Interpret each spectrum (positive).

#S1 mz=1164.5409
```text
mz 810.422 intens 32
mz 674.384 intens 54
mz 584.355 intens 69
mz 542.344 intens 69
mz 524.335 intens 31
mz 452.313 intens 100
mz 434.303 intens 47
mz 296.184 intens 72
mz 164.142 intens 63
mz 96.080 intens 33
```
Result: By mass alone: 164.142 C11H18N+, 96.080 C6H10N+. No formula scored well. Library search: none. RT = 6.1 min

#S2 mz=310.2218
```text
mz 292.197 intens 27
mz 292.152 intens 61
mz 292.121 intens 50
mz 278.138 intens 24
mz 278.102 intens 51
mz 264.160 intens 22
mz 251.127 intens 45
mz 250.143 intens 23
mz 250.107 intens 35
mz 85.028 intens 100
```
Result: By mass alone: 85.028 C4H5O2+. No formula scored well. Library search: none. RT = 5.3 min

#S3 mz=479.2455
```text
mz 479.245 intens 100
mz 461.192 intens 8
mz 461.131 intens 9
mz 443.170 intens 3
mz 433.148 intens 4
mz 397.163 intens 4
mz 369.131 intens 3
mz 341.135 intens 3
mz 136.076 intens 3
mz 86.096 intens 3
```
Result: By mass alone: 86.096 C5H12N+. No formula scored well. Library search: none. RT = 4.0 min

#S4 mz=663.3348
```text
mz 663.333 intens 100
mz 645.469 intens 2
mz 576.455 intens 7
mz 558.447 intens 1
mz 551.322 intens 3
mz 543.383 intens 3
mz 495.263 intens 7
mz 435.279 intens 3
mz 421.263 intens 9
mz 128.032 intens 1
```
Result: Tentative composition C31H47N6O10+. This spectrum alone may not be enough to confirm it. RT = 12.4 min.
Peak assignments: m/z 421.263 C18H37N4O7+; m/z 435.279 C19H39N4O7+; m/z 495.263 C20H39N4O10+; m/z 663.333 C31H47N6O10+ precursor

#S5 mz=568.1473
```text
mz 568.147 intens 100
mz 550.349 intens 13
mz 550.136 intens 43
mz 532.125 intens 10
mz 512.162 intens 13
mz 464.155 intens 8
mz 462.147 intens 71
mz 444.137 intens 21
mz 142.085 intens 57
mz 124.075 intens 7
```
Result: Mass differences fit H2O to 550.136, 2 H2O to 532.125. By mass alone: 142.085 C7H12NO2+, 124.075 C7H10NO+. No formula scored well. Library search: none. RT = 6.8 min

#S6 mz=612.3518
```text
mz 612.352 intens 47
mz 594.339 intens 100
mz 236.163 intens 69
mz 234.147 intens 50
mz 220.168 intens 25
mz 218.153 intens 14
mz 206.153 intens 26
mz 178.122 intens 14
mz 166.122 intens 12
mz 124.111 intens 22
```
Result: Tentative composition C35H50NO8+. RT = 6.2 min.
Candidates for C35H49NO8 [M+H]+, with the chance of each: 14% CC=C(C)C1OC2(CC(=NOC)C1C)CC1CC(CC=C(C)CC(C)C=CC=C3COC4C(O)C(C)=CC(C(=O)O1)C34O)O2; 86% none of these
Peak assignments: m/z 124.111 C8H14N+; m/z 166.122 C10H16NO+; m/z 178.122 C11H16NO+; m/z 206.153 C13H20NO+; m/z 218.153 C14H20NO+; m/z 220.168 C14H22NO+; m/z 234.147 C14H20NO2+; m/z 236.163 C14H22NO2+; m/z 594.339 C35H48NO7+ (H2O lost); m/z 612.352 C35H50NO8+ precursor

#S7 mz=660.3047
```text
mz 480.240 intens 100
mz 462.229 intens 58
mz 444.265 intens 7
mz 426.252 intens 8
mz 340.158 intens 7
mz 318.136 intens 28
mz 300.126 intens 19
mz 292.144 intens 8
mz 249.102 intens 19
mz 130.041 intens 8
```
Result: Mass differences fit C6H12O6 to 480.240. No formula scored well. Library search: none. RT = 7.6 min

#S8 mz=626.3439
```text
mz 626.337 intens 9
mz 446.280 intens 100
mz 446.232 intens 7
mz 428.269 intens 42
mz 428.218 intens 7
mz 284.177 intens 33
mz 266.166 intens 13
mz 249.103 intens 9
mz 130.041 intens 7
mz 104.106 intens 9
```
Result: Mass differences fit C6H12O6 to 446.280. Formula candidates: C32H53NO9P+ (89% of fragment height). If C32H53NO9P+: peaks explained: 446.280 C26H41NO3P+, 428.218 C21H35NO6P+, 104.106 C5H14NO+. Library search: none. RT = 6.9 min

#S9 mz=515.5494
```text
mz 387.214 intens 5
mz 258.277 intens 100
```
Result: Tentative composition C32H71N2O2+. RT = 8.8 min.
Peak assignments: m/z 258.277 C16H36NO+

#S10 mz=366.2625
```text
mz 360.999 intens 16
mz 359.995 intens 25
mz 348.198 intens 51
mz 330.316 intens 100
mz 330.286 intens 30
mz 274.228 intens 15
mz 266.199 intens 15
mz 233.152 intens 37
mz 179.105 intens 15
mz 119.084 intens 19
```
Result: Tentative composition C21H36NO4+. This spectrum alone may not be enough to confirm it. RT = 9.0 min

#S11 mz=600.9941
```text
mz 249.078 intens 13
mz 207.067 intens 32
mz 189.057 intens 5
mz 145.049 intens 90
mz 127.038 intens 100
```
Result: By mass alone: 145.049 C6H9O4+, 127.038 C6H7O3+. No formula scored well. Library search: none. RT = 7.2 min

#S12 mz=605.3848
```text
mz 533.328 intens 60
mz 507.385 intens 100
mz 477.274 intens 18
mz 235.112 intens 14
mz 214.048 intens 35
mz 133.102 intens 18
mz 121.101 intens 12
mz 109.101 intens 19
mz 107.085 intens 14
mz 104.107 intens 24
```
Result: Tentative composition C29H58NaO11+. This ion alone may not settle the call. RT = 8.9 min

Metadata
Source given for the study: environmental samples
Mass spectrometer: LTQ Orbitrap Elite
Study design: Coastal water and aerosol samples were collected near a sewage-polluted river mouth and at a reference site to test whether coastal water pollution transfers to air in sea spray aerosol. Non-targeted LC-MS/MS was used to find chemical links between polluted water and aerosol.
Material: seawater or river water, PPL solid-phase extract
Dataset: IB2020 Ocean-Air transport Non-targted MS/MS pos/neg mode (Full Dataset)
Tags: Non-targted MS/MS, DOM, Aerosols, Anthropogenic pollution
